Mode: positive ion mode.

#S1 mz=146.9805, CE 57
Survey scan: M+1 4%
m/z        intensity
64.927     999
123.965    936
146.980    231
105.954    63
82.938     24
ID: Reads as inorganic or metal-containing ion. (p = 0.80). It comes off at 5.5 min.

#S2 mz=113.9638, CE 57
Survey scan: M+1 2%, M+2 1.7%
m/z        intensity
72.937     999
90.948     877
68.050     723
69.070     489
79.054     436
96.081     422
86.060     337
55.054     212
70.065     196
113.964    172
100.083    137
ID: Reads as iron adduct ion (FeC2H4NO+). (p = 0.97). It comes off at 5.5 min.

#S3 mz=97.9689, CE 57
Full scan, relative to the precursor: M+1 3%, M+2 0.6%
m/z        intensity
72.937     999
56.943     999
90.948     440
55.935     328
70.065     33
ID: Reads as inorganic or metal-containing ion. (p = 0.80). It comes off at 5.5 min.

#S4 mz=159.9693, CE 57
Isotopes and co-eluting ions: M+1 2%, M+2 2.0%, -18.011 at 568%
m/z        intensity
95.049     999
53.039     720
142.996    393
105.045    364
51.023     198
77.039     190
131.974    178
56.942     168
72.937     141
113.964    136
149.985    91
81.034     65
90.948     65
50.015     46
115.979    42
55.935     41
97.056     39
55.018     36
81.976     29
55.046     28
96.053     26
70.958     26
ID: Losses from the precursor: CO to 131.974, CH2O2 to 113.964. It comes off at 5.5 min.

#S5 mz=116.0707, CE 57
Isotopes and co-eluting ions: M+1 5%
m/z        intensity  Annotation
70.065     999        C4H8N+ (CH2O2 lost)
72.081     241        C4H10N+ (CO2 lost)
116.071    123        C5H10NO2+ (precursor)
74.097     28
ID: Likely formula C5H9NO2 ([M+H]+, ion C5H10NO2+). (p = 0.77). It comes off at 5.5 min.
Structure candidates for C5H9NO2 [M+H]+, most likely first: Proline, O=C(O)C1CCCN1, p=32%; 3-amino-4,4-dimethyloxetan-2-one, CC1(C)OC(=O)C1N, p=3%; not listed, p=65%

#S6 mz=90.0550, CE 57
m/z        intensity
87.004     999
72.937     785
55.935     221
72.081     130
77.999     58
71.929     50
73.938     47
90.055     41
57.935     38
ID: Ion formula C3H8NO2+; adduct and structure open. Much of the strong signal is not assigned to this ion. It comes off at 5.5 min.

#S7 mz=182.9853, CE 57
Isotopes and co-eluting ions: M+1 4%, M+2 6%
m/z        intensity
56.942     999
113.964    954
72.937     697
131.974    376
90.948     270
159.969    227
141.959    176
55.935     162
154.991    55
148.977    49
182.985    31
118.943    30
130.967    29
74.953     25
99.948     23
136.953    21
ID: Reads as inorganic or metal-containing ion. (p = 0.80). It comes off at 5.5 min.

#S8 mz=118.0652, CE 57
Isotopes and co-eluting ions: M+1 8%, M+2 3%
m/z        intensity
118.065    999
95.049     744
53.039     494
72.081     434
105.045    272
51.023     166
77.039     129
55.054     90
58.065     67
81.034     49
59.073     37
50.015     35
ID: Ion formula C8H8N+; adduct and structure open. It comes off at 5.5 min.

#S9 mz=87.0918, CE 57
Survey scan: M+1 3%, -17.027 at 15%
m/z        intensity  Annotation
87.092     999        C4H11N2+ (precursor)
70.065     440        C4H8N+ (NH3 lost)
59.061     44         C2H7N2+ (C2H4 lost)
ID: Likely formula C4H10N2 ([M+H]+, ion C4H11N2+). (p = 0.84). It comes off at 5.5 min.

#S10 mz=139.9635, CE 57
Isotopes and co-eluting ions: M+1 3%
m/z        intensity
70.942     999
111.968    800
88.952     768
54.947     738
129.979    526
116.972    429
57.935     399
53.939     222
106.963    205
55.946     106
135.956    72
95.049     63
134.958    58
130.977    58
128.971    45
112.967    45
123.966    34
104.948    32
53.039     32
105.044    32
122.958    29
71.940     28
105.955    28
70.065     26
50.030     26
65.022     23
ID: Reads as inorganic or metal-containing ion. (p = 0.80). It comes off at 5.5 min.

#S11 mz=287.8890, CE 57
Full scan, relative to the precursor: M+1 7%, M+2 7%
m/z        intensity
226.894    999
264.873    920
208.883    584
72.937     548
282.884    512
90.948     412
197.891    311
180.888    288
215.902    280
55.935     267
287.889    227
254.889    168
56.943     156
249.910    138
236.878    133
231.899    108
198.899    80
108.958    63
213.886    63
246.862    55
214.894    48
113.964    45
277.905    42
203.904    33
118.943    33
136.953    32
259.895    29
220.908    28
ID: Reads as inorganic or metal-containing ion. (p = 0.80). It comes off at 5.5 min.

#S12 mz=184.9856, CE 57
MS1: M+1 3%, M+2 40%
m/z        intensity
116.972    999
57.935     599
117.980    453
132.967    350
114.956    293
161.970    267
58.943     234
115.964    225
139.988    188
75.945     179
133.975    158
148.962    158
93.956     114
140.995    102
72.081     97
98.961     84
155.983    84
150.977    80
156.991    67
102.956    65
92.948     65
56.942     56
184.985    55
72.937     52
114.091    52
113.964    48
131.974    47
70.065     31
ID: Reads as inorganic or metal-containing ion. (p = 0.80). It comes off at 5.5 min.

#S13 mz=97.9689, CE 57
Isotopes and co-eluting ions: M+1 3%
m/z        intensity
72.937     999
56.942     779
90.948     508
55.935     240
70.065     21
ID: Reads as inorganic or metal-containing ion. (p = 0.80). It comes off at 5.6 min.

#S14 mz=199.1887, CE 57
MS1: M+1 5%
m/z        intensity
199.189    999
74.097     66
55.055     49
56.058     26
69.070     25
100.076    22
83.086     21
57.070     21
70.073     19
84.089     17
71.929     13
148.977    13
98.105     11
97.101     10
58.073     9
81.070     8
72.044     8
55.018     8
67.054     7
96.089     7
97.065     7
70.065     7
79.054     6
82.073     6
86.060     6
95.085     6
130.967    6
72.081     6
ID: By mass alone: 74.097 C4H12N+. It comes off at 5.5 min.

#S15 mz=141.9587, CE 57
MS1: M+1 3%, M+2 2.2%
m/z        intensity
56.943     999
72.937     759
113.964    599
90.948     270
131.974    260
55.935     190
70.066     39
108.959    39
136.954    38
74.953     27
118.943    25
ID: Reads as inorganic or metal-containing ion. (p = 0.80). It comes off at 5.5 min.

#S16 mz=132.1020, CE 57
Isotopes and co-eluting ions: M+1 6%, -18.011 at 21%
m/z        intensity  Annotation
86.097     999        C5H12N+ (CH2O2 lost)
90.903     289
69.070     68         C5H9+ (CH5NO2 lost)
108.914    59
126.924    29
132.102    25         C6H14NO2+ (precursor)
ID: Tentatively Leucine, CC(C)CC(N)C(=O)O or a related isomer (C6H13NO2, [M+H]+). Likely class: Carboxylic acids and derivatives. (p = 0.55). It comes off at 5.5 min.
Structure candidates for C6H13NO2 [M+H]+, most likely first: Leucine, CC(C)CC(N)C(=O)O, p=55%; Isoleucine, CCC(C)C(N)C(=O)O, p=10%; not listed, p=35%

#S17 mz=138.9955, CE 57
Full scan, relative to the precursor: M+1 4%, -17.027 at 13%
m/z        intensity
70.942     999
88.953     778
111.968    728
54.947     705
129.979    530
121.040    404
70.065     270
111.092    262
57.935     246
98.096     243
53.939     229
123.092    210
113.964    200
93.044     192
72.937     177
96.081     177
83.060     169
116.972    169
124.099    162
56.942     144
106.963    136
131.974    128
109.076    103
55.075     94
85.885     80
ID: Reads as inorganic or metal-containing ion. (p = 0.80). It comes off at 5.5 min.

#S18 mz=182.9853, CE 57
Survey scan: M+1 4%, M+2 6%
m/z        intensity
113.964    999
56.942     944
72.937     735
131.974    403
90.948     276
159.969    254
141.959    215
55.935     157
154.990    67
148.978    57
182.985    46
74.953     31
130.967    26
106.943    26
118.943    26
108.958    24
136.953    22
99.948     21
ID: Reads as inorganic or metal-containing ion. (p = 0.80). It comes off at 5.5 min.

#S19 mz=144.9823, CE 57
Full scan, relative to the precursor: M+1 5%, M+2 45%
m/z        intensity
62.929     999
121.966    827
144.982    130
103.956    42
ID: Reads as inorganic or metal-containing ion. (p = 0.80). It comes off at 5.5 min.

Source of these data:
Species named by the depositors: Eggerthella lenta
Mass spectrometer: Thermo Q Exactive HF hybrid Orbitrap
This injection: chromatography: HILIC; ACQUITY UPLC BEH Amide (150 x 2.1mm,1.7um); sample: HR_c_TP4i_1; strain: c
Project: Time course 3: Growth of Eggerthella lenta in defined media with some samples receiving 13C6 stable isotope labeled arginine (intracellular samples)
